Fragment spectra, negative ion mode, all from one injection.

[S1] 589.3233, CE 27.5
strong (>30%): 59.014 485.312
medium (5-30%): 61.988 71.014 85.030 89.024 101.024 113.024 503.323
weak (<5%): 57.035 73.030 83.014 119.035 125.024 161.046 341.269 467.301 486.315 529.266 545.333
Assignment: C29H49O12-; most likely C29H50O12 as [M-H]-. No structure assigned.
Fragment ions: m/z 59.014 C2H3O2-; m/z 71.014 C3H3O2-; m/z 73.030 C3H5O2-; m/z 85.030 C4H5O2-; m/z 89.024 C3H5O3-; m/z 101.024 C4H5O3-; m/z 113.024 C5H5O3-; m/z 503.323 C26H47O9-; m/z 529.266 C26H41O11-

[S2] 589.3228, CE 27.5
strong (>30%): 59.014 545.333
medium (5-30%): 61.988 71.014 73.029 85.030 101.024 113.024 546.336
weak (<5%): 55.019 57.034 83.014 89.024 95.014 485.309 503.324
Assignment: C29H49O12-; most likely C29H50O12 as [M-H]-. No structure assigned.

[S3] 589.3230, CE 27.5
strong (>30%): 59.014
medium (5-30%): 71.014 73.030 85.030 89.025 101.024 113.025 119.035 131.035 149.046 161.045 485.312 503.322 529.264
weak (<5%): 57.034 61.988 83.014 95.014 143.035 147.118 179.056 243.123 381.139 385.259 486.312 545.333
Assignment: C29H49O12-; most likely C29H50O12 as [M-H]-. No structure assigned.
Fragment ions: m/z 59.014 C2H3O2-; m/z 71.014 C3H3O2-; m/z 73.030 C3H5O2-; m/z 85.030 C4H5O2-; m/z 89.025 C3H5O3-; m/z 101.024 C4H5O3-; m/z 113.025 C5H5O3-; m/z 119.035 C4H7O4-; m/z 131.035 C5H7O4-; m/z 149.046 C5H9O5-; m/z 161.045 C6H9O5-; m/z 485.312 C26H45O8-

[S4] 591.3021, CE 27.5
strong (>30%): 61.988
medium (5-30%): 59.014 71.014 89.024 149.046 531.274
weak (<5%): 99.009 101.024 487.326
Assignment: Fragments with one fitting formula: 89.024 C3H5O3-, 71.014 C3H3O2-, 59.014 C2H3O2-. No formula scored well. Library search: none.

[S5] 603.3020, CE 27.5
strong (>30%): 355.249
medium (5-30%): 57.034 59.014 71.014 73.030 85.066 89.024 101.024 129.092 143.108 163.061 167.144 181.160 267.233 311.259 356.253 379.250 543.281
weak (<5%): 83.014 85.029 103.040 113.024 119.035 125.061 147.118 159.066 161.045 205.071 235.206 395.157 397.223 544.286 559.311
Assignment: Tentative composition C29H47O13-.

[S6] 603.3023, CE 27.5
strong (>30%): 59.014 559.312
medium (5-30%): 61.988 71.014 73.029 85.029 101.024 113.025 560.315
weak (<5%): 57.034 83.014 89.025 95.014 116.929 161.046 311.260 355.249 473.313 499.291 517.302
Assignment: C29H47O13-; most likely C29H48O13 as [M-H]-. No structure assigned.
Fragment ions: m/z 59.014 C2H3O2-; m/z 71.014 C3H3O2-; m/z 73.029 C3H5O2-; m/z 85.029 C4H5O2-; m/z 89.025 C3H5O3-; m/z 101.024 C4H5O3-; m/z 113.025 C5H5O3-; m/z 473.313 C25H45O8-

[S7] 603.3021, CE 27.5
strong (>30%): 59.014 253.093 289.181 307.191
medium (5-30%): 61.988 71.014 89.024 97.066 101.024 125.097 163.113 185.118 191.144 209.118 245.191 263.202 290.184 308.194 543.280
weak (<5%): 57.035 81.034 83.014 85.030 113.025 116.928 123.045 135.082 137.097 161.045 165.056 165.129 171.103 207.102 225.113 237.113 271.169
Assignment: Composition C29H47O13-; not identified further.

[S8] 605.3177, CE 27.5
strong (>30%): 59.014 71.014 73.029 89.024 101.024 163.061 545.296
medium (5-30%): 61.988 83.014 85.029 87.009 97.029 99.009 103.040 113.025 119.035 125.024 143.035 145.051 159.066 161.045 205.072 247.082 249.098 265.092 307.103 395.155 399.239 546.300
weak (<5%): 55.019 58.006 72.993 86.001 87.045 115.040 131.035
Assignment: C29H49O13-; most likely C27H46O11 as [M+CH3COO]-. No structure assigned.
Fragment ions: m/z 59.014 C2H3O2-; m/z 71.014 C3H3O2-; m/z 72.993 C2HO3-; m/z 73.029 C3H5O2-; m/z 83.014 C4H3O2-; m/z 85.029 C4H5O2-; m/z 87.009 C3H3O3-; m/z 89.024 C3H5O3-; m/z 97.029 C5H5O2-; m/z 99.009 C4H3O3-; m/z 101.024 C4H5O3-; m/z 103.040 C4H7O3-; m/z 113.025 C5H5O3-; m/z 115.040 C5H7O3-; m/z 119.035 C4H7O4-; m/z 125.024 C6H5O3-; m/z 131.035 C5H7O4-; m/z 143.035 C6H7O4-; m/z 145.051 C6H9O4-; m/z 159.066 C7H11O4-; m/z 161.045 C6H9O5-; m/z 163.061 C6H11O5-; m/z 205.072 C8H13O6-; m/z 249.098 C10H17O7-

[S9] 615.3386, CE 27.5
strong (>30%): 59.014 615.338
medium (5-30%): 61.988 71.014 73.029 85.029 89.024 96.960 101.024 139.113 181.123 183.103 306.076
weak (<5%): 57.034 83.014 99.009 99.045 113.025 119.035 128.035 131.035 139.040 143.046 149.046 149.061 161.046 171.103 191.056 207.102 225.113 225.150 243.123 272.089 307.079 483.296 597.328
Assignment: Fragments with one fitting formula: 161.046 C6H9O5-, 143.046 C5H7N2O3-, 139.113 C9H15O-, 139.040 C7H7O3-, 113.025 C5H5O3-, 101.024 C4H5O3-, 99.009 C4H3O3-, 89.024 C3H5O3-, 85.029 C4H5O2-, 83.014 C4H3O2-, 73.029 C3H5O2-, 71.014 C3H3O2-, 59.014 C2H3O2-, 57.034 C3H5O-. Often a marker: 89.024 (lactate); isomers are possible. No formula scored well. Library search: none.

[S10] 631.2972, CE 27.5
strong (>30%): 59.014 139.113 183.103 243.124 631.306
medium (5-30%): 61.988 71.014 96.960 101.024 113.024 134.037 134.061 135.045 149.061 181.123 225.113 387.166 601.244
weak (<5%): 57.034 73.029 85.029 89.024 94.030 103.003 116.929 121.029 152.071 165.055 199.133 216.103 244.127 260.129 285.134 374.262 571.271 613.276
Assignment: Fragments with one fitting formula: 139.113 C9H15O-, 134.061 C8H8NO-, 113.024 C5H5O3-, 101.024 C4H5O3-, 71.014 C3H3O2-, 59.014 C2H3O2-. No formula scored well. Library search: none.

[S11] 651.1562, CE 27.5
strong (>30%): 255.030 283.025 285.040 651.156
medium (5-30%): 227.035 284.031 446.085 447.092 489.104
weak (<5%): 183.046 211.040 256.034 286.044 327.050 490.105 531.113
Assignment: C29H31O17-; most likely C29H32O17 as [M-H]-. No structure assigned.

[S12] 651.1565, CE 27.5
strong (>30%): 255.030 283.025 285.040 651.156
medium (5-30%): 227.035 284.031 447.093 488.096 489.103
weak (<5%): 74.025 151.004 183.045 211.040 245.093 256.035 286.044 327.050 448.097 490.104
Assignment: C29H31O17-; most likely C29H32O17 as [M-H]-. No structure assigned.

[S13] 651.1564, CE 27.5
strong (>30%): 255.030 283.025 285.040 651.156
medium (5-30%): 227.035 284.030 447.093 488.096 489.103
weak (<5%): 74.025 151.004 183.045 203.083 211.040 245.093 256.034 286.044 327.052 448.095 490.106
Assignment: C29H31O17-; most likely C29H32O17 as [M-H]-. No structure assigned.

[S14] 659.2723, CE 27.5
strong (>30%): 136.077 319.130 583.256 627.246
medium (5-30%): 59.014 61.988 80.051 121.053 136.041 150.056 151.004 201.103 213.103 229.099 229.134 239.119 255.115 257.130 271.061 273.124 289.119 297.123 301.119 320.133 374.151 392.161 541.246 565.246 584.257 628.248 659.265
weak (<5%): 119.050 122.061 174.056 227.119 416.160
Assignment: C35H39N4O9-; most likely C35H40N4O9 as [M-H]-. No structure assigned.

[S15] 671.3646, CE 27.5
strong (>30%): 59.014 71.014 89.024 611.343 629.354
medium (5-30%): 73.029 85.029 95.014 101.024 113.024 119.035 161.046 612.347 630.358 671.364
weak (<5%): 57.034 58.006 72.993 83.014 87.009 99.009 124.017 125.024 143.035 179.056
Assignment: Tentative composition C34H55O13-.
Fragment ions: m/z 59.014 C2H3O2-; m/z 71.014 C3H3O2-; m/z 73.029 C3H5O2-; m/z 83.014 C4H3O2-; m/z 85.029 C4H5O2-; m/z 89.024 C3H5O3-; m/z 95.014 C5H3O2-; m/z 101.024 C4H5O3-; m/z 113.024 C5H5O3-; m/z 119.035 C4H7O4-; m/z 125.024 C6H5O3-; m/z 143.035 C6H7O4-; m/z 161.046 C6H9O5-; m/z 671.364 precursor

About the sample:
Organism listed for the study: Sedum alfredii
Mass spectrometer: Q Exactive
Dataset: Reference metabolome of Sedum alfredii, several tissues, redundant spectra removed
